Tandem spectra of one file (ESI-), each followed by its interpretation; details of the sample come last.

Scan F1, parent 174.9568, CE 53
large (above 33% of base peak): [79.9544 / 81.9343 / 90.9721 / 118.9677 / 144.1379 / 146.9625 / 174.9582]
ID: Reads as inorganic or metal-containing ion. A better scan would help confirm this. It comes off at 15.8 min.

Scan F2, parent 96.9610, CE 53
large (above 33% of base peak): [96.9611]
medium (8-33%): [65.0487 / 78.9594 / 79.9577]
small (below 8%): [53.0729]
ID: Reads as inorganic or metal-containing ion. It comes off at 15.5 min.

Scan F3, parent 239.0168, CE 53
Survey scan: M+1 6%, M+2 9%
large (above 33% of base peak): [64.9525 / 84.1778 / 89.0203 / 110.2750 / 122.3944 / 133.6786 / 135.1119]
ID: Ion formula probably C6H11N2O4S2-. Some main peaks are unassigned, so the spectrum may be mixed. It comes off at 15.3 min.

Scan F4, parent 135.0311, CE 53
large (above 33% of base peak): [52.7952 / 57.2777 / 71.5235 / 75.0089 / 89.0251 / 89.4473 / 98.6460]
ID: Ion formula probably C5H3N4O-. A better scan would help confirm this. Some main peaks are unassigned, so the spectrum may be mixed. The spectrum may be mixed. It comes off at 15.3 min.

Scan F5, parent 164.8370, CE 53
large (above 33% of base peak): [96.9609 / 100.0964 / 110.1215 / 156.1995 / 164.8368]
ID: Reads as inorganic or metal-containing ion. A better scan would help confirm this. The spectrum may be mixed. It comes off at 15.8 min.

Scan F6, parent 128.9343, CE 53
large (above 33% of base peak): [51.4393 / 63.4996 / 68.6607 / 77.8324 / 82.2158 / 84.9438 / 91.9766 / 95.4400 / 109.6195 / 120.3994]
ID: Reads as inorganic or metal-containing ion. A better scan would help confirm this. The spectrum may be mixed. It comes off at 15.5 min.

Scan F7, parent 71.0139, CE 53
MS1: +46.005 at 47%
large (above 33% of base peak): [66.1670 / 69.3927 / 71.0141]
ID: Ion formula probably C3H3O2-. This ion alone may not settle the call. Some main peaks are unassigned, so the spectrum may be mixed. It comes off at 15.5 min.

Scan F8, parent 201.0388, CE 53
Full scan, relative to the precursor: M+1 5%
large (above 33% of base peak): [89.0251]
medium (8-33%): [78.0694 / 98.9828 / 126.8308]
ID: Ion formula probably C7H6N4NaO2-. This ion alone may not settle the call. It comes off at 15.3 min.

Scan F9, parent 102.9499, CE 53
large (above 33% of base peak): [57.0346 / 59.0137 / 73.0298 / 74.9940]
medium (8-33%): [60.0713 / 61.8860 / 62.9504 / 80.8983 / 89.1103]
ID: Unassigned. The spectrum may be mixed. It comes off at 15.2 min.

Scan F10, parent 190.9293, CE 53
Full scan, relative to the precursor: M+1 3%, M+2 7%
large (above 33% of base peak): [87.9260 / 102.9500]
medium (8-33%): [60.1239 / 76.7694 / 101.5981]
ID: Reads as inorganic or metal-containing ion. A better scan would help confirm this. It comes off at 15.7 min.

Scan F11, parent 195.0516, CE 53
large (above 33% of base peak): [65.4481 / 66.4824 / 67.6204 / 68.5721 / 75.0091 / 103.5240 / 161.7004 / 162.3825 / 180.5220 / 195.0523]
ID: Ion formula probably C7H7N4O3-. This ion alone may not settle the call. Some main peaks are unassigned, so the spectrum may be mixed. The spectrum may be mixed. It comes off at 15.2 min.

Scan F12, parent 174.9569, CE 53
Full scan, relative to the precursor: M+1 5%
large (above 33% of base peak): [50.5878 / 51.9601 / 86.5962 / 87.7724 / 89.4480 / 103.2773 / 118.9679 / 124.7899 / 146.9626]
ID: Reads as inorganic or metal-containing ion. A better scan would help confirm this. It comes off at 15.4 min.

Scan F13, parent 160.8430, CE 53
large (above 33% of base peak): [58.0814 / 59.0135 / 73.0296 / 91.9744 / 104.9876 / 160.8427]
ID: Reads as inorganic or metal-containing ion. A better scan would help confirm this. The spectrum may be mixed. It comes off at 15.6 min.

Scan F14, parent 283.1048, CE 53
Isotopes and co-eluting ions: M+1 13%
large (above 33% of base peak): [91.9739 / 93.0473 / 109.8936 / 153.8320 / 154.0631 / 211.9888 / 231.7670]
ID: Losses from the precursor: C5H7NO3 to 154.0631. The ion is C11H15N4O5-. A better scan would help confirm this. Some main peaks are unassigned, so the spectrum may be mixed. It comes off at 15.4 min.

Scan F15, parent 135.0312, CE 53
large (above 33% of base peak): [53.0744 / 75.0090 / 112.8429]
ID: Ion formula probably C5H3N4O-. The spectrum may be mixed. It comes off at 15.7 min.

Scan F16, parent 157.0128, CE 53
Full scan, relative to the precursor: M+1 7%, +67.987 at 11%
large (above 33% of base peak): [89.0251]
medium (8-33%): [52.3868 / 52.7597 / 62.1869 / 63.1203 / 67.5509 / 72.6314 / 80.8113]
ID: Ion formula probably C5H2N4NaO-. This ion alone may not settle the call. Some main peaks are unassigned, so the spectrum may be mixed. It comes off at 15.7 min.

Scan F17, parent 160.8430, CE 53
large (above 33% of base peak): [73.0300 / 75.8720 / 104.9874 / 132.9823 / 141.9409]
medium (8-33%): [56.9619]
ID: Reads as inorganic or metal-containing ion. The spectrum may be mixed. It comes off at 15.2 min.

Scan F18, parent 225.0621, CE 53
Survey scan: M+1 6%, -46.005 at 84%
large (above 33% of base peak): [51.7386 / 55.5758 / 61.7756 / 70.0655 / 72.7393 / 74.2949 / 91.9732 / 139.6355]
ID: Ion formula probably C8H9N4O4-. This ion alone may not settle the call. Some main peaks are unassigned, so the spectrum may be mixed. It comes off at 15.2 min.

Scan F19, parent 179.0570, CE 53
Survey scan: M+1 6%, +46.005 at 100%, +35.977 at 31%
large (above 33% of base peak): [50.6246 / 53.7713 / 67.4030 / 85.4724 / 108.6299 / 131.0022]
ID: Ion formula probably C7H7N4O2-. A better scan would help confirm this. Some main peaks are unassigned, so the spectrum may be mixed. It comes off at 15.5 min.

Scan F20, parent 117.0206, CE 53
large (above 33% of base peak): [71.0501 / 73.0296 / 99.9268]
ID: Ion formula probably C5HN4-. This ion alone may not settle the call. The spectrum may be mixed. It comes off at 15.6 min.

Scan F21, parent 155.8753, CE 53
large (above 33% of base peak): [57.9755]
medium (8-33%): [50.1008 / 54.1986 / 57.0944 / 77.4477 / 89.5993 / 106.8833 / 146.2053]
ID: Reads as inorganic or metal-containing ion. A better scan would help confirm this. It comes off at 15.4 min.

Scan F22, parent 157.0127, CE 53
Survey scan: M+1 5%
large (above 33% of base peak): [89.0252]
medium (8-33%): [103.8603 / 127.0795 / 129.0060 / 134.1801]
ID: Ion formula probably C5H2N4NaO-. This ion alone may not settle the call. Some main peaks are unassigned, so the spectrum may be mixed. It comes off at 15.3 min.

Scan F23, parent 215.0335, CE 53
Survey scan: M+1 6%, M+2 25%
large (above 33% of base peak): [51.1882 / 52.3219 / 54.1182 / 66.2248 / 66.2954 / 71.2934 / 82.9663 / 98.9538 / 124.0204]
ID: Ion formula probably C7H8ClN4O2-. This ion alone may not settle the call. Some main peaks are unassigned, so the spectrum may be mixed. It comes off at 15.2 min.

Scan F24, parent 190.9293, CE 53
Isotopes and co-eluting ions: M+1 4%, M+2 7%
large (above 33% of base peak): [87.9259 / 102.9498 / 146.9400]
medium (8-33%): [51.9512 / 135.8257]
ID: Reads as inorganic or metal-containing ion. It comes off at 15.4 min.

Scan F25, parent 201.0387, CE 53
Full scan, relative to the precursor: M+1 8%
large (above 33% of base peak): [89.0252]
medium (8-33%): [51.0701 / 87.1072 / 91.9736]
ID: Ion formula probably C7H6N4NaO2-. This ion alone may not settle the call. It comes off at 15.7 min.

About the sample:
Source: Rattus norvegicus
Mass spectrometer: Thermo Q Exactive Orbitrap
Preparation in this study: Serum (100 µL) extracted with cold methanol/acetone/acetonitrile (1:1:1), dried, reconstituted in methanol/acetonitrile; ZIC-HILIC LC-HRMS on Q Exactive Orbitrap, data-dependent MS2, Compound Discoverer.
This injection: treatment: fluoxetine; time: 3 weeks treatment; material: serum; health: chronic social isolation (depression model); dose: 15 mg/kg/day
Project: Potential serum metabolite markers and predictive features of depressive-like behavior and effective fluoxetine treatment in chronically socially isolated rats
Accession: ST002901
